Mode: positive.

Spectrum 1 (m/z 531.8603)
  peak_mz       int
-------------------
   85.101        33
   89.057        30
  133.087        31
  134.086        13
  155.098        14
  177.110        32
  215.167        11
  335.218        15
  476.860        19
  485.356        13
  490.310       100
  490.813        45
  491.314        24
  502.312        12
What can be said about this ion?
Low-mass fragments fit 85.101 C6H13+. tR 5.7 min.

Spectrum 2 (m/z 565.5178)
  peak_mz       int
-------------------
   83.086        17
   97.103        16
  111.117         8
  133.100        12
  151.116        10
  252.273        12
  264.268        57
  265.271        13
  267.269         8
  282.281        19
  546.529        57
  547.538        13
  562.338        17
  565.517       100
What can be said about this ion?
Best ion formula, uncertain: C36H69O4+. Some main peaks are unassigned, so the spectrum may be mixed. tR 10.0 min.

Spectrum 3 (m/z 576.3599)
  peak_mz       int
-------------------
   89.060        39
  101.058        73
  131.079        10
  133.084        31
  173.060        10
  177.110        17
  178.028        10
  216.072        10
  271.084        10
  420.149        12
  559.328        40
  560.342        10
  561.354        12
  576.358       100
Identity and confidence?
The ion is C25H54NO13+. A better scan would help confirm this. tR 3.5 min.

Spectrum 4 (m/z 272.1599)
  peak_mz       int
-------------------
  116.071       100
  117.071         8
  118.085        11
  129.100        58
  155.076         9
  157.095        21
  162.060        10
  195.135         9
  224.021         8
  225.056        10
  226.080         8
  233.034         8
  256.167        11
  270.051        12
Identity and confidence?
Likely formula C12H21N3O4 ([M+H]+, ion C12H22N3O4+). tR 1.9 min.

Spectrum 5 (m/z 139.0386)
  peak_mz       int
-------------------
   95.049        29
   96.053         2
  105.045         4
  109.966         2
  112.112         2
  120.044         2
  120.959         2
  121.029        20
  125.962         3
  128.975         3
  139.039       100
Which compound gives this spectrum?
Best ion formula, uncertain: C7H7O3+. The call may need more than this one scan. tR 4.3 min.

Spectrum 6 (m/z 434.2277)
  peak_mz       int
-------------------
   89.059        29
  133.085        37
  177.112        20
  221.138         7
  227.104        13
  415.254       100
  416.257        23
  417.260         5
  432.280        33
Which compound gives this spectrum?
Low-mass fragments fit 133.085 C6H13O3+, 89.059 C4H9O2+. Often a marker: 133.085 (polyethylene glycol unit), 89.059 (polyethylene glycol unit); isomers are possible. tR 2.7 min.

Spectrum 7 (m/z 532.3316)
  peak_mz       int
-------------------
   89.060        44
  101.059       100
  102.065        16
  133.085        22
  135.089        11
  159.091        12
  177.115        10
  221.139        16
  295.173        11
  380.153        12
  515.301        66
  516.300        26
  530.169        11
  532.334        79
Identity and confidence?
The ion is C23H50NO12+. A better scan would help confirm this. Estimated probability 0.91. tR 3.4 min.
Fragment ions: 532.334 C23H50NO12+ precursor; 516.300 C22H46NO12+ loss of CH4; 221.139 C10H21O5+; 177.115 C11H15NO+•; 133.085 C6H13O3+; 101.059 C5H9O2+; 89.060 C4H9O2+

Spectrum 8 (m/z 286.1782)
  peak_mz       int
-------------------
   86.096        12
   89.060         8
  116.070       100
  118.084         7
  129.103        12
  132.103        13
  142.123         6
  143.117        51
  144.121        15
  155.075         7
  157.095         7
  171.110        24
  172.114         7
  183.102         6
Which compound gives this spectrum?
Low-mass fragments fit 142.123 C8H16NO+, 116.070 C5H10NO2+, 86.096 C5H12N+. tR 2.4 min.

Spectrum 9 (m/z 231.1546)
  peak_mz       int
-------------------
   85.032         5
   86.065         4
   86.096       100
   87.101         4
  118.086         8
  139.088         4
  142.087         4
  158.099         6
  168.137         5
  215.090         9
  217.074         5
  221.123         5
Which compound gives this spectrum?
No annotation. tR 1.8 min.

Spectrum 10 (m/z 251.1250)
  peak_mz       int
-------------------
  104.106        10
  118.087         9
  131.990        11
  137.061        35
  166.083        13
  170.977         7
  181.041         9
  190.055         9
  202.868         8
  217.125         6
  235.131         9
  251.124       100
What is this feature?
Best ion formula, uncertain: C12H20NaO4+. Another ion of the same compound would help confirm this. tR 3.9 min.

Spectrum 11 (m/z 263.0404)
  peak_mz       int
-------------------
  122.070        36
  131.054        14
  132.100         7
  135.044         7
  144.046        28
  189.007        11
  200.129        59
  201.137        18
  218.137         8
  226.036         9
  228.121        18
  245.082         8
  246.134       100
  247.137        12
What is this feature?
Unassigned. tR 0.6 min.

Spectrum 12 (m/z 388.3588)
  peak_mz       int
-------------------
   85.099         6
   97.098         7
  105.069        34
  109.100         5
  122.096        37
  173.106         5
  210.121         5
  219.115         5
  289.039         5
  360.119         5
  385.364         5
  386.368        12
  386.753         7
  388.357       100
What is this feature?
Best ion formula, uncertain: C26H46NO+. A better scan would help confirm this. tR 8.6 min.

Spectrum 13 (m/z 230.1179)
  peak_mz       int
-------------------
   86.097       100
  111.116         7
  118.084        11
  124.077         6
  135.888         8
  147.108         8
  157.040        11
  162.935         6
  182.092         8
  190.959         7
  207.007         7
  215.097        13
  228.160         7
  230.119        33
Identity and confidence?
Best ion formula, uncertain: C14H16NO2+. The call may need more than this one scan. tR 1.8 min.

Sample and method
Source: Homo sapiens
MS platform: maXis impact HD
Material: stool (fecal swab)
Method: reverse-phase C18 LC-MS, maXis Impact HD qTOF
Extract: 90% ethanol-water
Study: American Gut Phase 1 - Metabolomics
Repository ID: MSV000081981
